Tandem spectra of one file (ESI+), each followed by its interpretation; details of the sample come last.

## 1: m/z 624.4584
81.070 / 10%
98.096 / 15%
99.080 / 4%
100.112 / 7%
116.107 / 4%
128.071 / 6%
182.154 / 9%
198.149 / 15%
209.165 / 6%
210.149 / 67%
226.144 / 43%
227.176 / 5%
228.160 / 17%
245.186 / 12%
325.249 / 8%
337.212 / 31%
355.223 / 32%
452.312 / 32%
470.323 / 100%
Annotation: Candidate ion formulas, none certain: C34H62N3O7+ 0.67. Under C34H62N3O7+: peaks explained: 470.323 C24H44N3O6+, 452.312 C24H42N3O5+, 355.223 C18H31N2O5+, 337.212 C18H29N2O4+, 325.249 C18H33N2O3+, 245.186 C12H25N2O3+, 228.160 C12H22NO3+, 227.176 C12H23N2O2+, 226.144 C12H20NO3+, 210.149 C12H20NO2+, 209.165 C12H21N2O+, 198.149 C11H20NO2+, 182.154 C11H20NO+, 128.071 C6H10NO2+, 116.107 C6H14NO+, 100.112 C6H14N+, 99.080 C6H11O+, 98.096 C6H12N+, 81.070 C6H9+. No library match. It comes off at 9.5 min.

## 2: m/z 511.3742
81.070 / 16% = C6H9+
98.096 / 20% = C6H12N+
99.080 / 5% = C6H11O+
114.091 / 79% = C6H12NO+
116.107 / 6% = C6H14NO+
137.133 / 4% = C10H17+
198.149 / 20% = C11H20NO2+
224.128 / 4% = C12H18NO3+
226.144 / 69% = C12H20NO3+
242.139 / 35% = C12H20NO4+
339.228 / 9% = C18H31N2O4+
357.239 / 100% = C18H33N2O5+
Annotation: Ion C28H51N2O6+, likely [M+H]+ of C28H50N2O6; structure open. Likely class: Fatty Acyls. (p = 0.86). It comes off at 9.6 min.

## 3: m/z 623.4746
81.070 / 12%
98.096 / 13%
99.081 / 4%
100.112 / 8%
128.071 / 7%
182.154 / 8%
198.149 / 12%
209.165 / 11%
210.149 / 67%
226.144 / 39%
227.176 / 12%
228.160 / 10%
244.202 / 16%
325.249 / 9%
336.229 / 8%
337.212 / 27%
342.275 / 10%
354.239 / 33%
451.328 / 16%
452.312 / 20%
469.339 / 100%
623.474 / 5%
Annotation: Small ions: 128.071 C6H10NO2+, 100.112 C6H14N+, 98.096 C6H12N+, 81.070 C6H9+. Candidate ion formulas, none certain: C34H63N4O6+ 0.25. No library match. It comes off at 8.8 min.

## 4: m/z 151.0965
81.070 / 5%
89.060 / 100% = C4H9O2+ (loss of C2H6O2)
93.070 / 11%
95.086 / 33%
109.101 / 21%
Annotation: [M+H]+ of C6H14O4; a weak lead is Triethylene glycol, OCCOCCOCCO or something close to it. Likely class: Organooxygen compounds. (p = 0.52). It comes off at 9.7 min.
Possible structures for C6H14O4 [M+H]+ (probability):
- Triethylene glycol, OCCOCCOCCO (45%)
- something else (55%)

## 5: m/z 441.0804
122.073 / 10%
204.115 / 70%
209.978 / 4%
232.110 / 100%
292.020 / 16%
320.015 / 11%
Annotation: Candidate ion formulas, none certain: C20H23Cl2N2O3S+ 0.43. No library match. It comes off at 9.0 min.

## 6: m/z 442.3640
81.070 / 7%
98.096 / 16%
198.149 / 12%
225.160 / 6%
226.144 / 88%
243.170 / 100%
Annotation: Candidate ion formulas, none certain: C24H48N3O4+ 0.88. If right, neutral C24H47N3O4, [M+H]+. Under C24H48N3O4+: main product ions: 243.170 C12H23N2O3+, 226.144 C12H20NO3+, 225.160 C12H21N2O2+, 198.149 C11H20NO2+, 98.096 C6H12N+, 81.070 C6H9+. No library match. It comes off at 9.3 min.

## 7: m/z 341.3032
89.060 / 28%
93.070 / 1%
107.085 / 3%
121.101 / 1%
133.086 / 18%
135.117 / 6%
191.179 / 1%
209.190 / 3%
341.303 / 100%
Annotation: Small ions: 135.117 C10H15+, 133.086 C6H13O3+, 121.101 C9H13+, 107.085 C8H11+, 89.060 C4H9O2+. Formula: undetermined. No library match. It comes off at 9.7 min.

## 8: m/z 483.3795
81.070 / 22% = C6H9+
86.097 / 16% = C5H12N+
87.081 / 5% = C5H11O+
95.086 / 5% = C7H11+
98.096 / 20% = C6H12N+
99.080 / 5% = C6H11O+
116.107 / 6% = C6H14NO+
128.071 / 5% = C6H10NO2+
137.132 / 6% = C10H17+
168.138 / 6% = C10H18NO+
196.133 / 26% = C11H18NO2+
198.149 / 24% = C11H20NO2+
214.144 / 94% = C11H20NO3+
226.144 / 55% = C12H20NO3+
311.233 / 33% = C17H31N2O3+
313.248 / 4% = C17H33N2O3+
329.244 / 100% = C17H33N2O4+
Annotation: Best ion formula, uncertain: C27H51N2O5+. (p = 0.80). It comes off at 9.5 min.

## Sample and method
Source given for the study: environmental samples
Mass spectrometer: Q Exactive
Study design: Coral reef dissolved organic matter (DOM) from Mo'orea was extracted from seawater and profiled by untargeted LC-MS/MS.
Material: seawater DOM (PPL extract)
Setting: coral reef, Mo'orea
Method: Q Exactive LC-MS/MS, PPL extract
Project: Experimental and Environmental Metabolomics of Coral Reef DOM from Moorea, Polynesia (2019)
